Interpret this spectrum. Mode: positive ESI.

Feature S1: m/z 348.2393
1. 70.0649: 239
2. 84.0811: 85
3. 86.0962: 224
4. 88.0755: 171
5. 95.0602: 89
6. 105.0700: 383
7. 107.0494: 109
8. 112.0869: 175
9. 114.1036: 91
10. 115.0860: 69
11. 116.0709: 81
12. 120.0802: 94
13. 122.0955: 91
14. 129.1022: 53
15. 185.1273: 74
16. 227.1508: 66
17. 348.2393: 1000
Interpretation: Candidate ion formulas, none certain: C18H30N5O2+ 0.53. Top candidate: [M+H]+ of C18H29N5O2. Assuming C18H30N5O2+: main product ions: 227.1508 C10H19N4O2+, 185.1273 C9H17N2O2+, 129.1022 C6H13N2O+, 122.0955 C8H12N+, 120.0802 C8H10N+, 116.0709 C5H10NO2+, 115.0860 C5H11N2O+, 112.0869 C5H10N3+, 107.0494 C7H7O+, 105.0700 C8H9+, 95.0602 C5H7N2+, 88.0755 C4H10NO+, 86.0962 C5H12N+, 84.0811 C5H10N+, 70.0649 C4H8N+. Elutes at 360 s.

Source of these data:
Species: Pseudoalteromonas
MS platform: impact II
Extract: fresh (wet) material
Material: bacterial culture from coral isolate
Repository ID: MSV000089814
